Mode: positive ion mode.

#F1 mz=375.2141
375.214 (int. 100) "precursor"
313.214 (int. 7) "C19H30NaO2+ loss of CH2O3"
303.334 (int. 5)
218.824 (int. 15)
218.798 (int. 6)
191.179 (int. 8)
183.117 (int. 6) "C14H15+"
159.116 (int. 7) "C12H15+"
151.096 (int. 8) "C6H15O4+"
145.101 (int. 4) "C11H13+"
135.117 (int. 26) "C10H15+"
133.086 (int. 7)
125.097 (int. 4)
123.116 (int. 5)
121.101 (int. 6)
119.086 (int. 7) "C9H11+"
109.101 (int. 11) "C8H13+"
107.086 (int. 13) "C8H11+"
95.086 (int. 11) "C7H11+"
93.070 (int. 9) "C7H9+"
89.060 (int. 9)
83.086 (int. 6) "C6H11+"
75.915 (int. 4)
74.097 (int. 72)
69.070 (int. 6) "C5H9+"
60.092 (int. 4)
59.050 (int. 5) "C3H7O+"
57.070 (int. 13) "C4H9+"
Ion C20H32NaO5+, likely [M+Na]+ of C20H32O5; structure open. A better scan would help confirm this. Estimated probability 0.92. It comes off at 7.6 min.

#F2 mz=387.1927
387.191 (int. 3) "precursor"
333.135 (int. 2)
332.134 (int. 14)
331.130 (int. 75) "C17H19N2O5+ loss of C4H8"
276.071 (int. 2)
275.068 (int. 19)
231.078 (int. 12)
227.047 (int. 5)
181.026 (int. 2)
176.019 (int. 7)
175.015 (int. 100)
147.117 (int. 2)
101.060 (int. 11) "C5H9O2+"
83.050 (int. 26) "C5H7O+"
74.097 (int. 4) "C4H12N+"
71.050 (int. 17) "C4H7O+"
57.071 (int. 19) "C4H9+"
55.055 (int. 3)
Tentative composition C21H27N2O5+. Estimated probability 0.75. It comes off at 7.7 min.

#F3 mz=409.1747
409.175 (int. 100) "precursor"
393.274 (int. 1)
303.331 (int. 1)
218.897 (int. 3)
218.198 (int. 1)
199.149 (int. 1)
180.198 (int. 1)
159.117 (int. 1) "C12H15+"
149.133 (int. 1)
149.095 (int. 1)
147.117 (int. 1) "C11H15+"
135.117 (int. 6) "C10H15+"
134.105 (int. 1)
133.101 (int. 8)
121.101 (int. 1)
119.086 (int. 1)
109.101 (int. 1) "C8H13+"
107.086 (int. 2) "C8H11+"
105.070 (int. 2) "C8H9+"
95.086 (int. 1) "C7H11+"
93.070 (int. 4) "C7H9+"
81.070 (int. 1) "C6H9+"
79.055 (int. 2) "C6H7+"
75.100 (int. 3)
74.097 (int. 22) "C4H12N+"
67.054 (int. 1)
60.045 (int. 2) "C2H6NO+"
57.070 (int. 2) "C4H9+"
Tentative composition C21H26N2NaO5+. This ion alone may not settle the call. Estimated probability 0.65. It comes off at 7.7 min.

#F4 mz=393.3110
347.273 (int. 2)
257.227 (int. 8) "C19H29+"
235.205 (int. 7) "C16H27O+"
220.028 (int. 3)
220.003 (int. 3)
217.195 (int. 6) "C16H25+"
201.163 (int. 3)
192.183 (int. 10)
191.179 (int. 59) "C14H23+"
179.070 (int. 3)
163.148 (int. 4)
149.132 (int. 3)
147.117 (int. 3)
135.117 (int. 3)
135.080 (int. 3)
133.101 (int. 11)
121.101 (int. 5)
119.086 (int. 3)
109.101 (int. 5) "C8H13+"
107.086 (int. 4)
105.070 (int. 3)
101.079 (int. 3)
100.076 (int. 51) "C5H10NO+"
95.086 (int. 8) "C7H11+"
75.100 (int. 3)
74.097 (int. 100) "C4H12N+"
58.066 (int. 32) "C3H8N+"
57.071 (int. 10) "C4H9+"
Tentative composition C23H41N2O3+. Estimated probability 0.77. It comes off at 7.6 min.

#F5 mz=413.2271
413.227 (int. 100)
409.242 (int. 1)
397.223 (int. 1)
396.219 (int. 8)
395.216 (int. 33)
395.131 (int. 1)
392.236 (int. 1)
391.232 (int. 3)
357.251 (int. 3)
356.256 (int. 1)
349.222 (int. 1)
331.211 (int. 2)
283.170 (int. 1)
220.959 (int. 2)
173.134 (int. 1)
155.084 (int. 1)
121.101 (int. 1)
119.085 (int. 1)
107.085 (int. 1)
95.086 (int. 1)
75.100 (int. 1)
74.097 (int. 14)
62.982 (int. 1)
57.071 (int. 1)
Mass differences fit H2O to 395.216. Fragments with one fitting formula: 74.097 C4H12N+. Formula: undetermined. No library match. It comes off at 7.7 min.

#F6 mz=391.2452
391.246 (int. 12) "precursor"
375.241 (int. 4)
374.238 (int. 26)
373.235 (int. 100) "C21H34NaO4+ loss of H2O"
191.179 (int. 3)
74.097 (int. 28)
57.071 (int. 3)
[M+Na]+ of C21H36O5; best candidate, uncertain: Carboprost, CCCCCC(C)(O)C=CC1C(O)CC(O)C1CC=CCCCC(=O)O. Estimated probability 0.64. It comes off at 7.7 min.
Structure candidates for C21H36O5 [M+Na]+, most likely first: 64% Carboprost, CCCCCC(C)(O)C=CC1C(O)CC(O)C1CC=CCCCC(=O)O; 6% CCCCCC(O)C=CC1C(O)CC(=O)C1CCC(C)CCCC(=O)O; 3% CCCCCC(O)C=CC1C(O)CC(=O)C1CCCCCCC(=O)OC; 27% other

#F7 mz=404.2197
387.195 (int. 4)
332.131 (int. 7)
331.130 (int. 33)
303.326 (int. 5)
231.079 (int. 5) "C12H16KO2+"
227.018 (int. 3)
217.973 (int. 17)
175.015 (int. 19) "C8H8KO2+"
135.117 (int. 3)
107.086 (int. 3)
95.086 (int. 3)
83.050 (int. 6) "C5H7O+"
80.948 (int. 4)
74.097 (int. 100) "C4H12N+"
71.050 (int. 4)
69.071 (int. 4)
57.070 (int. 15) "C4H9+"
Tentative composition C21H35KNO4+. This ion alone may not settle the call. Estimated probability 0.65. It comes off at 7.6 min.

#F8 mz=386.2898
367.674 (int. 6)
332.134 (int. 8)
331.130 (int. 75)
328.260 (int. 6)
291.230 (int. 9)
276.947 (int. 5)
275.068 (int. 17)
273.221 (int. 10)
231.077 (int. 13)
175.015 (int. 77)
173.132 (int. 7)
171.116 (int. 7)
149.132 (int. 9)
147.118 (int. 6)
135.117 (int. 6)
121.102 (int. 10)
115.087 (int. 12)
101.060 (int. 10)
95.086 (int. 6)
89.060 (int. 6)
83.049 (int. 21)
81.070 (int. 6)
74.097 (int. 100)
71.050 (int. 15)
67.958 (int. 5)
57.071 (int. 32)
Tentative composition C21H40NO5+. Some main peaks are unassigned, so the spectrum may be mixed. It comes off at 7.7 min.

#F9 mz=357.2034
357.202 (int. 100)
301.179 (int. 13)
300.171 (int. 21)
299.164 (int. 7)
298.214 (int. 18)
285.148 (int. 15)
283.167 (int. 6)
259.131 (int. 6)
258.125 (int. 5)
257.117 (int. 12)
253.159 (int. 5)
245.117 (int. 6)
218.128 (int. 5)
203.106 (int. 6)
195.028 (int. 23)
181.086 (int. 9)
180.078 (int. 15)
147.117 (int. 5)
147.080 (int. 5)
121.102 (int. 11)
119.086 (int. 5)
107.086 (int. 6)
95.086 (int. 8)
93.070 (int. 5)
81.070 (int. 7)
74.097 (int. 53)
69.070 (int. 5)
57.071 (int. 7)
The ion is C20H30NaO4+. A better scan would help confirm this. It comes off at 7.6 min.

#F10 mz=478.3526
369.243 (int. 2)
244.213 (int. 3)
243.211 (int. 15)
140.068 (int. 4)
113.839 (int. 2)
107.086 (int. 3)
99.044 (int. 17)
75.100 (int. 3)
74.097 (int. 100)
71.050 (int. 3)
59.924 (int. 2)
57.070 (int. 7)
Formula candidates: C28H48NO5+ (58% of fragment height). The first would be C28H47NO5 as [M+H]+. Assuming C28H48NO5+: assigned ions: 243.211 C18H27+, 99.044 C5H7O2+, 74.097 C4H12N+, 57.070 C4H9+. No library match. It comes off at 7.6 min.

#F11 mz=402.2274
402.224 (int. 4) "precursor"
363.254 (int. 3)
345.239 (int. 3)
342.206 (int. 12)
300.195 (int. 6) "C19H26NO2+"
284.173 (int. 25)
283.169 (int. 100) "C19H23O2+"
266.162 (int. 4)
265.158 (int. 20) "C19H21O+"
255.174 (int. 7) "C18H23O+"
242.126 (int. 4)
241.122 (int. 28) "C16H17O2+"
240.114 (int. 8)
237.163 (int. 8) "C18H21+"
227.106 (int. 5)
223.111 (int. 3)
203.107 (int. 5) "C13H15O2+"
195.117 (int. 3)
189.090 (int. 5)
187.112 (int. 3)
183.117 (int. 3)
133.102 (int. 3)
107.086 (int. 3)
95.086 (int. 6) "C7H11+"
93.070 (int. 4)
74.097 (int. 38) "C4H12N+"
60.045 (int. 27) "C2H6NO+"
57.070 (int. 3)
Ion C23H32NO5+, likely [M+H]+ of C23H31NO5; structure open. Estimated probability 0.77. It comes off at 7.6 min.

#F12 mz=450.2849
409.174 (int. 6)
75.100 (int. 4)
74.097 (int. 100)
57.071 (int. 11) "C4H9+"
Tentative composition C25H40NO6+. A better scan would help confirm this. Estimated probability 0.80. It comes off at 7.6 min.

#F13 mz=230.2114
230.211 (int. 59) "precursor"
213.203 (int. 6)
213.164 (int. 4)
212.201 (int. 39) "C13H26NO+ loss of H2O"
203.220 (int. 12)
202.216 (int. 100) "C12H28NO+ loss of CO"
187.147 (int. 5)
184.206 (int. 11) "C12H26N+ loss of CH2O2"
175.016 (int. 7)
174.128 (int. 17)
173.096 (int. 18)
171.117 (int. 6)
159.080 (int. 4)
151.075 (int. 44)
145.101 (int. 4)
131.086 (int. 4)
119.085 (int. 4) "C9H11+"
105.070 (int. 5) "C8H9+"
97.991 (int. 4)
95.086 (int. 4) "C7H11+"
85.102 (int. 7) "C6H13+"
72.045 (int. 26) "C3H6NO+"
71.086 (int. 14) "C5H11+"
69.070 (int. 4)
62.061 (int. 31) "C2H8NO+"
58.066 (int. 22) "C3H8N+"
57.071 (int. 36) "C4H9+"
56.966 (int. 15)
Ion C13H28NO2+, likely [M+H]+ of C13H27NO2; structure open. Estimated probability 0.86. It comes off at 7.6 min.
Structure candidates for C13H27NO2 [M+H]+, most likely first: 15% CCCCCCCCCCN(C=O)CCO (in silico); 85% other

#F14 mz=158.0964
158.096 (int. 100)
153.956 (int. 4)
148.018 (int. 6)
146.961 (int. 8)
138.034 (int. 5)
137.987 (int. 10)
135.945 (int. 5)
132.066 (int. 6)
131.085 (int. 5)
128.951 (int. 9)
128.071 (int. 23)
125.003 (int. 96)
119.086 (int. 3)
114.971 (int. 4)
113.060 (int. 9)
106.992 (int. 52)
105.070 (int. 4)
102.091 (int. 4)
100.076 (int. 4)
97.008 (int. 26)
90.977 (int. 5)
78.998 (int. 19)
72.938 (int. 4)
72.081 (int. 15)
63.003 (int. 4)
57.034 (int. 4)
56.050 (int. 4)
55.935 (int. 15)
Formula: undetermined. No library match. It comes off at 7.6 min.

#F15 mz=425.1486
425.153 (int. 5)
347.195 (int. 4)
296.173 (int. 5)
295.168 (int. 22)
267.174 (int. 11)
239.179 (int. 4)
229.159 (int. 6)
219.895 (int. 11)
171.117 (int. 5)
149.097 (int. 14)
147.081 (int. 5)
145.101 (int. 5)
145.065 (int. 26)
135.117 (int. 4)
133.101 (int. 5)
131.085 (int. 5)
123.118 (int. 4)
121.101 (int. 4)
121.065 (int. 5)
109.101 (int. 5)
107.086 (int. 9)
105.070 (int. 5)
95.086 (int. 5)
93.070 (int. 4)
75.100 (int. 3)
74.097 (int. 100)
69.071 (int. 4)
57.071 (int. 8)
Fragments with one fitting formula: 149.097 C10H13O+, 145.101 C11H13+, 145.065 C10H9O+, 131.085 C10H11+, 121.065 C8H9O+, 107.086 C8H11+, 105.070 C8H9+, 95.086 C7H11+. Formula: undetermined. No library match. It comes off at 7.7 min.

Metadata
Source given for the study: environmental samples
Mass spectrometer: Q Exactive HF
Preparation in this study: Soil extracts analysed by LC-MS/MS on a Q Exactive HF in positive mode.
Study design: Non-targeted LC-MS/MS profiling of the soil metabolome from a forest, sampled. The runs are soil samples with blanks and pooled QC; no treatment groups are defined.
Setting: forest
Material: forest soil
Method: positive mode LC-MS/MS, Q Exactive HF
Data set: Tuebingen Forest Soil Meta-Metabolome
Keywords: Soil, Meta-Metabolome
